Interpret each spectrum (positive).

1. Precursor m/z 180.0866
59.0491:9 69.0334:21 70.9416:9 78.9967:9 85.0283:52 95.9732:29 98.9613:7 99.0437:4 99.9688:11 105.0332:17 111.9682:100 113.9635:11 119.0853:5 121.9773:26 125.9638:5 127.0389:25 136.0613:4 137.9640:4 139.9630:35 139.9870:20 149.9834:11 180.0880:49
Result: Likely formula C6H10O5 ([M+NH4]+, ion C6H14NO5+). Much of the strong signal is not assigned to this ion. Observed at 75 s.

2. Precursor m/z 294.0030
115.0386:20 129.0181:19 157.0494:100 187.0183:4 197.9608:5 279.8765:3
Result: Small ions: 129.0181 C5H5O4+, 115.0386 C5H7O3+. Ranked ion formulas (unconfirmed): C7H10N3O6P2+ (score 0.12, explains 88%). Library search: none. Observed at 78 s.

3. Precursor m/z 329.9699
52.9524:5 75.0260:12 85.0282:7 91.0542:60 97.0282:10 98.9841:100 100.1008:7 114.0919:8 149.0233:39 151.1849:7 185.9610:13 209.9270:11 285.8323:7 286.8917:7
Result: Small ions: 97.0282 C5H5O2+, 91.0542 C7H7+, 85.0282 C4H5O2+. Formula: undetermined. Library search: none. Observed at 78 s.

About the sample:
The study covers: Aspergillaceae sp., Meruliaceae sp.
Instrument: Q Exactive Plus
Run details: extract: ethanol swab extract; material: surface swab of wetted wood coupon (microbial growth); method: reverse phase LC-MS/MS, Q Exactive Plus
Title: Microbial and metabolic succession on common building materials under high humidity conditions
